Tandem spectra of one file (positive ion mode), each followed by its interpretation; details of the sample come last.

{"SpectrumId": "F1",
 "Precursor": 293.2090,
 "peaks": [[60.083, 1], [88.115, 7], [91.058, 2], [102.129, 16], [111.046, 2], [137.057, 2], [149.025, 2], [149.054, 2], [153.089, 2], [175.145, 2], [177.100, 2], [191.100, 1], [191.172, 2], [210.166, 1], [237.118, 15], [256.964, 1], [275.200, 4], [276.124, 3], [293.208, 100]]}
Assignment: Ion formula C16H30NaO3+; adduct and structure open. Another ion of the same compound would help confirm this. Retention 6.5 min.

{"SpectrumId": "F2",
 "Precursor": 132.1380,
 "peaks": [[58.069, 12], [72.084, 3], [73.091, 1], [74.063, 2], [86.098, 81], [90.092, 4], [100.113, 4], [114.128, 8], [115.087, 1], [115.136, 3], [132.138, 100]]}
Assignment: Ion formula probably C7H18NO+. This spectrum alone may not be enough to confirm it. Retention 6.2 min.

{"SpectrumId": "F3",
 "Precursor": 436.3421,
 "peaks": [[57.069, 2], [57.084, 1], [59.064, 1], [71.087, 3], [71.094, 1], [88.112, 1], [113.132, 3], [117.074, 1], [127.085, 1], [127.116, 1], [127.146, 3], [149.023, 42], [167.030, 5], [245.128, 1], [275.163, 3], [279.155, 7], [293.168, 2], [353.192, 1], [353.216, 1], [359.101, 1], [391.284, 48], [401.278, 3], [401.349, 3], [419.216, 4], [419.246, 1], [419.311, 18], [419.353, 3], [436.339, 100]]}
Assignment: Ion formula probably C26H46NO4+. Another ion of the same compound would help confirm this. (p = 0.86). Retention 6.3 min.
Peak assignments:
57.069 = C4H9+
71.087 = C5H11+
113.132 = C8H17+
149.023 = C8H5O3+
391.284 = C24H39O4+ (C2H7N lost)
436.339 = C26H46NO4+ (precursor)

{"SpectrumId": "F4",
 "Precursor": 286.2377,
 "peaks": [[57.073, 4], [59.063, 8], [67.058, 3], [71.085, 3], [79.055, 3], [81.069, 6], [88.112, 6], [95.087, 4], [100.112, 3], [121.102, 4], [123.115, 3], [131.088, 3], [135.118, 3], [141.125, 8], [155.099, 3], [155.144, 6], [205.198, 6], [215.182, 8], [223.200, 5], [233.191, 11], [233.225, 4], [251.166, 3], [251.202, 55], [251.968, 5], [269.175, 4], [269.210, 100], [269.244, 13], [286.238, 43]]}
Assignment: Ion formula probably C16H32NO3+. (p = 0.80). Retention 6.3 min.
Peak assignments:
81.069 = C6H9+
88.112 = C5H14N+
121.102 = C9H13+
155.144 = C10H19O+
233.191 = C16H25O+ (2 H2O + NH3 lost)
251.202 = C16H27O2+ (H2O + NH3 lost)
269.210 = C16H29O3+ (NH3 lost)
286.238 = C16H32NO3+ (precursor)

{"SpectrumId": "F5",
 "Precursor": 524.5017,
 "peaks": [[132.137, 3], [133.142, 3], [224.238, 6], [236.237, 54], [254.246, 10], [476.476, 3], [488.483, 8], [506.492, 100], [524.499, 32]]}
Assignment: Likely the lipid Cer 33:1;O2 (C33H65NO3, [M+H]+). (p = 0.80). Retention 6.5 min.
Peak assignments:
224.238 = C15H30N+
236.237 = C16H30N+
254.246 = C16H32NO+
488.483 = C33H62NO+ (2 H2O lost)
506.492 = C33H64NO2+ (H2O lost)
524.499 = C33H66NO3+ (precursor)

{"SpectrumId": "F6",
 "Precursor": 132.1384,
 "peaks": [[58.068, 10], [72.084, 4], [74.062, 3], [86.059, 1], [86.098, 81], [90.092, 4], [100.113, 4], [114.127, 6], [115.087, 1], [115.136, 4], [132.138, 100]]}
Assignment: Ion formula probably C7H18NO+. A better scan would help confirm this. Retention 6.6 min.

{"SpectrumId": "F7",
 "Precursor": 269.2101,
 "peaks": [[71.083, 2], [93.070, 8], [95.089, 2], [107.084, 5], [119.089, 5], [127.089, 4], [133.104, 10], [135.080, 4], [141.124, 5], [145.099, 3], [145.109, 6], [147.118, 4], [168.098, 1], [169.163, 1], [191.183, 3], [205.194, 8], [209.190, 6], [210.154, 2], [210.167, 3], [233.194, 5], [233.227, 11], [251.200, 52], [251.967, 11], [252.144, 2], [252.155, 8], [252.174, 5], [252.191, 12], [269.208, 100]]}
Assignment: Losses from the precursor: H2O to 251.200, C2H4O2 to 209.190, CH2O2 + H2O to 205.194. Candidate ion formulas, none certain: C16H29O3+, score 0.92. The first would be C16H28O3 as [M+H]+. Assuming C16H29O3+: assigned ions: 251.200 C16H27O2+, 209.190 C14H25O+, 205.194 C15H25+, 147.118 C11H15+, 135.080 C9H11O+, 107.084 C8H11+, 93.070 C7H9+. Retention 6.2 min.

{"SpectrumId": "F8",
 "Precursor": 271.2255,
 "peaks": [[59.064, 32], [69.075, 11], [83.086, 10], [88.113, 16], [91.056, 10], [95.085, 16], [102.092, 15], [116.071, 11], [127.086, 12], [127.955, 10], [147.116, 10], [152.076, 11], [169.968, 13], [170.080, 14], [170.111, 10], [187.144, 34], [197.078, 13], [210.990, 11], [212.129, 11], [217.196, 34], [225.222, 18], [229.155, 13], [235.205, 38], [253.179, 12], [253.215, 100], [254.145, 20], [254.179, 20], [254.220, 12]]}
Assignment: Losses from the precursor: H2O to 253.215, 2 H2O to 235.205. Small ions: 95.085 C7H11+, 83.086 C6H11+. Retention 6.6 min.

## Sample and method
Run type: standard
Material: standard lipid mix
Title: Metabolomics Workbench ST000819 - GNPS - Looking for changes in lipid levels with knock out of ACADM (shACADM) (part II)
